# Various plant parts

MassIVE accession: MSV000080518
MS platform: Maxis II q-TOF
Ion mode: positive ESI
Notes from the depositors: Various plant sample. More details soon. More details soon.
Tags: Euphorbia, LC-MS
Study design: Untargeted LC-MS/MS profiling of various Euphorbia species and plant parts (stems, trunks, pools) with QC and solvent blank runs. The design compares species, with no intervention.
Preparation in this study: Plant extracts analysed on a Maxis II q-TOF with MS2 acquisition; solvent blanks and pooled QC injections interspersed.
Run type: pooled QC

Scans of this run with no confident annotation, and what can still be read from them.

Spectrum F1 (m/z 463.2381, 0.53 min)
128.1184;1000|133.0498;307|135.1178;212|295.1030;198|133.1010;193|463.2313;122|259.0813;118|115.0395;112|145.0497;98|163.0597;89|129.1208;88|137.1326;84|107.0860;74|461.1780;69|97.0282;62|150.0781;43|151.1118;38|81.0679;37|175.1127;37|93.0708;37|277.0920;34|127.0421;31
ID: By mass alone: 135.1178 C10H15+, 107.0860 C8H11+. No confident formula. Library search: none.

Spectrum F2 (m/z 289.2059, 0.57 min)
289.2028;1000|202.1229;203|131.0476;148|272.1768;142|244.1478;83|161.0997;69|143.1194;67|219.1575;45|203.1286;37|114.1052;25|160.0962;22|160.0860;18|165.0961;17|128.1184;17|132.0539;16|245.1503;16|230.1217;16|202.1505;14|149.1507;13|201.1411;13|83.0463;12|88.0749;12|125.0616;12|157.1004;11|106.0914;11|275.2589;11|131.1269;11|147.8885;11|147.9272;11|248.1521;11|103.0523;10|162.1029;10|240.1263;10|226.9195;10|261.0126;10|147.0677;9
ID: Losses from the precursor: NH3 to 272.1768, C2H7N to 244.1478. By mass alone: 143.1194 C7H15N2O+, 88.0749 C4H10NO+. No confident formula. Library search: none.

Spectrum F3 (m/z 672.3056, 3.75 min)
124.0401;1000 = C6H6NO2+|295.1715;635|672.2989;614 = C35H46NO12+ (precursor)|313.1805;398 = C20H25O3+|496.2359;347|570.2736;296 = C31H40NO9+|436.2161;264|267.1751;263 = C19H23O+|612.2855;244 = C33H42NO10+ (C2H4O2 lost)|492.2376;200 = C29H34NO6+|277.1609;188|291.1382;182 = C20H19O2+|630.2909;170 = C33H44NO11+ (C2H2O lost)|285.1868;167 = C19H25O2+|510.2567;166|106.0294;154 = C6H4NO+|296.1782;144|497.2420;137|418.2057;134 = C19H32NO9+|571.2706;118|593.2298;118 = C33H37O10+ (C2H9NO2 lost)|454.2270;115 = C19H36NO11+|197.1327;111 = C15H17+|351.1566;98 = C22H23O4+|369.2038;96 = C23H29O4+|478.2138;95|147.0816;91 = C10H11O+|373.2062;90 = C15H33O10+|309.1462;88 = C20H21O3+|173.1326;87 = C13H17+|314.1827;84|105.0344;83 = C7H5O+|239.1429;80 = C17H19O+|125.0449;78|528.2491;76|437.2150;76 = C23H33O8+
ID: Ion formula probably C35H46NO12+.

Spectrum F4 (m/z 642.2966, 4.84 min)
124.0403;1000 = C6H6NO2+|297.1862;830 = C20H25O2+|420.2162;524 = C26H30NO4+|279.1774;485 = C13H27O6+|540.2607;477 = C30H38NO8+|642.2875;448 = C34H44NO11+ (precursor)|480.2346;428 = C28H34NO6+|106.0291;400 = C6H4NO+|438.2294;375|269.1930;247|582.2688;221 = C32H40NO9+ (C2H4O2 lost)|251.1790;208 = C19H23+|583.2731;164|541.2584;163|298.1907;149|421.2210;149|241.1626;144|173.0956;134 = C12H13O+|357.2082;125|223.1485;120 = C17H19+|402.2062;112 = C26H28NO3+|512.2601;107 = C29H38NO7+|462.2234;106 = C28H32NO5+|280.1745;104 = C12H26NO6+|125.0441;103|119.0863;98 = C9H11+|173.1326;97 = C13H17+|145.1021;96 = C11H13+|600.2621;95|166.0524;89|171.1213;84|213.1259;80 = C15H17O+|452.2377;80 = C27H34NO5+|109.1053;72|215.1071;71 = C14H15O2+|215.1432;67 = C15H19O+
ID: [M+H]+ of C34H43NO11; a weak lead is C=C1C(OC(C)=O)CC(OC(=O)c2cccnc2)C(C)(C)C=CC(C)C(=O)C2(OC(C)=O)CC(C)C(OC(C)=O)C2C1OC(C)=O or something close to it.
Chance of each structure for C34H43NO11 [M+H]+: C=C1C(OC(C)=O)CC(OC(=O)c2cccnc2)C(C)(C)C=CC(C)C(=O)C2(OC(C)=O)CC(C)C(OC(C)=O)C2C1OC(C)=O: 0.27 | C=C1CC(OC(C)=O)C(OC(=O)c2cccnc2)C(C)(C)C=CC(C)C(=O)C2(OC(C)=O)CC(C)C(OC(C)=O)C2C1OC(C)=O: 0.08 | none of these: 0.65

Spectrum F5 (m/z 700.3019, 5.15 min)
700.2989;1000 = C36H46NO13+ (precursor)|124.0399;834 = C6H6NO2+|277.1574;549 = C20H21O+|295.1701;477 = C20H23O2+|106.0292;262 = C6H4NO+|520.2309;261 = C30H34NO7+|640.2721;251 = C34H42NO11+ (C2H4O2 lost)|249.1674;242 = C12H25O5+|267.1747;224 = C19H23O+|468.2365;219 = C27H34NO6+|478.2281;219 = C21H36NO11+|278.1622;194|337.1782;189 = C22H25O3+|313.1845;168 = C13H29O8+|418.2030;140|538.2408;118 = C30H36NO8+|296.1757;116|598.2606;115 = C32H40NO10+|171.1169;108 = C13H15+|355.1945;106 = C15H31O9+|166.0491;101 = C8H8NO3+|460.2086;92 = C28H30NO5+|641.2795;91|580.2524;86 = C32H38NO9+|400.1831;85 = C15H30NO11+|510.2484;81|436.2078;74|187.1138;73|521.2307;66 = C34H33O5+|285.1886;61|225.1645;60 = C17H21+|570.2662;60 = C31H40NO9+|461.2166;57|223.1413;56|479.2200;54|373.1970;52
ID: Ion formula probably C36H46NO13+.

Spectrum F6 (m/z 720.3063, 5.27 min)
105.0338;1000 = C7H5O+|720.2981;950 = C39H46NO12+ (precursor)|124.0394;855 = C6H6NO2+|618.2701;528 = C35H40NO9+|295.1703;492 = C20H23O2+|660.2823;367 = C37H42NO10+ (C2H4O2 lost)|313.1805;299 = C20H25O3+|267.1746;276 = C19H23O+|106.0318;272|496.2318;250 = C28H34NO7+|558.2471;209 = C33H36NO7+|619.2748;192|678.2859;187 = C37H44NO11+ (C2H2O lost)|540.2415;161|661.2844;148|296.1748;139|436.2120;139|277.1596;134 = C20H21O+|399.1945;132 = C27H27O3+|478.2279;126 = C21H36NO11+|417.2046;117 = C27H29O4+|600.2590;116 = C35H38NO8+|418.1989;88 = C26H28NO4+|239.1422;79 = C17H19O+|249.1632;79 = C19H21+|497.2409;79|355.1931;77|479.2290;73 = C25H35O9+|285.1857;71 = C19H25O2+|477.2297;68|309.1841;66 = C21H25O2+|251.1432;65 = C18H19O+|620.2686;62|211.1145;57|418.2271;57|253.1598;53 = C18H21O+
ID: Ion C39H46NO12+, likely [M+H]+ of C39H45NO12; structure open.

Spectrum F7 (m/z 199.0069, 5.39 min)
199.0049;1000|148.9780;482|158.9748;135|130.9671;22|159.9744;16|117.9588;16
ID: Reads as inorganic or metal-containing ion.

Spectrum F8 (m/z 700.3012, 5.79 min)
640.2724;1000 = C34H42NO11+ (C2H4O2 lost)|295.1689;878 = C20H23O2+|124.0401;712 = C6H6NO2+|418.2008;547 = C26H28NO4+|598.2626;543 = C32H40NO10+|478.2227;454|538.2440;419 = C30H36NO8+|641.2745;402|277.1598;374 = C20H21O+|700.2938;359 = C36H46NO13+ (precursor)|267.1738;306 = C19H23O+|313.1825;279|436.2173;245 = C19H34NO10+|296.1723;211|580.2508;206 = C32H38NO9+|599.2681;198|479.2212;173 = C25H35O9+|419.2000;159|355.1896;153 = C22H27O4+|249.1621;137 = C19H21+|460.2107;128 = C28H30NO5+|520.2346;126 = C30H34NO7+|539.2440;123|337.1833;103 = C15H29O8+|159.0815;96 = C11H11O+|496.2346;95|658.2783;94 = C34H44NO12+ (C2H2O lost)|268.1766;93|285.1887;86|338.1819;83 = C14H28NO8+|656.2996;79 = C35H46NO11+ (CO2 lost)|400.2023;72|239.1461;67 = C10H23O6+|437.2135;62 = C23H33O8+|356.1891;59|450.2243;58 = C27H32NO5+
ID: [M+H]+ of C36H45NO13; probably Jatrophane 1, C=C1C(OC(C)=O)CC(OC(=O)c2cccnc2)C(C)(C)C=CC(C)C(=O)C2(OC(C)=O)CC(C)(OC(C)=O)C(OC(C)=O)C2C1OC(C)=O or a near isomer.
Chance of each structure for C36H45NO13 [M+H]+: Jatrophane 1, C=C1C(OC(C)=O)CC(OC(=O)c2cccnc2)C(C)(C)C=CC(C)C(=O)C2(OC(C)=O)CC(C)(OC(C)=O)C(OC(C)=O)C2C1OC(C)=O: 0.10 | none of these: 0.90

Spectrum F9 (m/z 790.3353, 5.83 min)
713.2782;1000 = C37H45O14+ (C2H7NO2 lost)|293.1549;456 = C20H21O2+|714.2850;387|311.1646;338 = C20H23O3+|413.1951;300 = C24H29O6+|353.1750;293 = C22H25O4+|265.1601;259 = C19H21O+|371.1860;252|455.2063;177|591.2419;132 = C30H39O12+|105.0333;125 = C7H5O+|325.1814;120|101.0230;100 = C4H5O3+|414.2004;86|790.3282;85 = C39H52NO16+ (precursor)|283.1685;82 = C19H23O2+|395.1847;80 = C24H27O5+|535.2317;76|335.1676;76 = C15H27O8+|715.2889;71|294.1572;70|393.1646;65|513.2075;63 = C28H33O9+|266.1613;59|473.2116;56 = C26H33O8+|515.2262;55|209.0832;53|471.1962;51 = C26H31O8+|354.1762;51|592.2460;47|237.1623;46 = C18H21+|372.1883;45|312.1679;43|433.1987;42|456.2093;41|329.1723;41 = C20H25O4+
ID: [M+NH4]+ of C39H48O16; a weak lead is CC(=O)OCC(=O)OC1C2C(OC(=O)c3ccccc3)C(C)CC2(O)C(OC(C)=O)C2(C)C3C(CC1(OC(C)=O)C2OC(C)=O)C(=O)C(C)(C)C3OC(C)=O or something close to it.
Chance of each structure for C39H48O16 [M+NH4]+: CC(=O)OCC(=O)OC1C2C(OC(=O)c3ccccc3)C(C)CC2(O)C(OC(C)=O)C2(C)C3C(CC1(OC(C)=O)C2OC(C)=O)C(=O)C(C)(C)C3OC(C)=O: 0.23 | none of these: 0.77

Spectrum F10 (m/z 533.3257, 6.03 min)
295.1695;1000 = C20H23O2+|253.1222;411 = C17H17O2+|533.3226;337 = C29H45N2O7+ (precursor)|277.1593;331 = C20H21O+|311.1638;271 = C20H23O3+|175.1139;209|225.1280;194 = C16H17O+|497.2491;194|313.1807;193 = C20H25O3+|235.1493;178 = C18H19+|296.1759;156|278.1623;146|283.1776;138|83.0473;122 = C5H7O+|355.1937;119 = C22H27O4+|327.1667;97|231.1694;92 = C11H23N2O3+|377.2060;92 = C20H29N2O5+|338.1845;89|249.1622;88 = C19H21+|337.1751;85 = C17H25N2O5+|319.1729;84 = C15H27O7+|259.1469;82 = C20H19+|239.1139;79 = C9H19O7+|254.1194;76 = C16H16NO2+|224.1250;76|173.0954;75 = C12H13O+|251.1424;74 = C18H19O+|265.1599;67 = C19H21O+|271.1277;65 = C12H19N2O5+|131.0859;64 = C10H11+|226.1278;63 = C8H20NO6+|161.1046;60|245.1561;56|284.1695;55 = C11H26NO7+|293.1574;54 = C13H25O7+
ID: Ion formula probably C29H45N2O7+. This ion alone may not settle the call.

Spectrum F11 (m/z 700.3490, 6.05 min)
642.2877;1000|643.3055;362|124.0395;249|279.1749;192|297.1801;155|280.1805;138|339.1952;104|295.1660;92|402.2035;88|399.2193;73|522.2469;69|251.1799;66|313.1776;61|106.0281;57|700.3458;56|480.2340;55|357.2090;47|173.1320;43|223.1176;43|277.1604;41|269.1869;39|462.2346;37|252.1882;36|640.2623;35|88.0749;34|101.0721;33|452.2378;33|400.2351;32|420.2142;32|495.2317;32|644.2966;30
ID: Ranked ion formulas (unconfirmed): C41H50NO9+ (score 0.11, explains 100%). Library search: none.

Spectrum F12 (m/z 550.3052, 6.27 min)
433.2221;1000 = C24H33O7+|434.2244;260|313.1812;225 = C20H25O3+|373.2016;186 = C22H29O5+|285.1857;152 = C19H25O2+|295.1716;116|267.1745;96 = C19H23O+|311.1642;90 = C20H23O3+|473.2507;88 = C27H37O7+ (C2H7NO2 lost)|229.1592;81 = C16H21O+|331.1886;77 = C20H27O4+|149.0980;73|227.1450;66 = C16H19O+|257.1879;57 = C18H25O+|243.1384;55 = C16H19O2+|187.1103;52 = C13H15O+|314.1912;50|225.1280;50 = C16H17O+|435.2245;43|312.1666;42|286.1883;40|374.2018;40|277.1523;40|201.1273;38|265.1560;37|137.0963;36|229.1234;36|197.1331;34|239.1788;34|293.1560;34|123.0858;33|165.0908;32|249.1625;31|257.1548;31|173.0980;30
ID: Ion C29H44NO9+, likely [M+NH4]+ of C29H40O9; structure open. Class: Prenol lipids. A better scan would help confirm this.

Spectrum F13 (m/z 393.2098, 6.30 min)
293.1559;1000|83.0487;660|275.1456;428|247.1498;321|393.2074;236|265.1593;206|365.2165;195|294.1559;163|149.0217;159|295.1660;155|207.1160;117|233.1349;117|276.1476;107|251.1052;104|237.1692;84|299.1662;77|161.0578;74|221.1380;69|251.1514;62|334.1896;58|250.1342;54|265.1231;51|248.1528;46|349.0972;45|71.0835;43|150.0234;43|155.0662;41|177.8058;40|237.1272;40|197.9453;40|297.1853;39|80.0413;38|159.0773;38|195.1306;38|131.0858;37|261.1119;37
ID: Losses from the precursor: CO to 365.2165, C6H10O4 to 247.1498. No confident formula. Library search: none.

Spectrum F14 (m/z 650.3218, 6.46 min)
351.1596;1000 = C22H23O4+|291.1384;431 = C20H19O2+|321.1493;386 = C21H21O3+|261.1300;375 = C12H21O6+|439.2109;375 = C26H31O6+|309.1493;271 = C20H21O3+|352.1626;246|323.1658;195|263.1421;192 = C19H19O+|369.1695;166 = C22H25O5+|425.1989;159|233.1327;133 = C18H17+|231.1014;120 = C14H15O3+|292.1442;96|245.1321;94 = C19H17+|322.1536;89|339.1605;86|249.1266;84 = C18H17O+|273.1299;79|221.1359;78 = C10H21O5+|411.1792;76 = C24H27O6+|219.1172;74 = C17H15+|499.2331;71 = C28H35O8+|264.1446;69|279.1413;68 = C12H23O7+|335.1595;65 = C22H23O3+|262.1320;61|513.2552;61|293.1542;59 = C20H21O2+|440.2129;56|310.1531;55|247.1509;54 = C12H23O5+|573.2704;54 = C31H41O10+ (C2H7NO2 lost)|349.1854;50 = C16H29O8+|281.1586;48 = C12H25O7+|409.1985;47 = C25H29O5+
ID: Ion formula probably C33H48NO12+. This ion alone may not settle the call.

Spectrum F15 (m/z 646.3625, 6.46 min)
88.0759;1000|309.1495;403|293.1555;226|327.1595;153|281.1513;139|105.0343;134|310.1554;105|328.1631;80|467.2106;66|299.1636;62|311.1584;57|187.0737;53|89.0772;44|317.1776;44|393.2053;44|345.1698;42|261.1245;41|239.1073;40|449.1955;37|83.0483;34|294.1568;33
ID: By mass alone: 88.0759 C4H10NO+. Ranked ion formulas (unconfirmed): C35H52NO10+ (score 0.09, explains 94%). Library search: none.
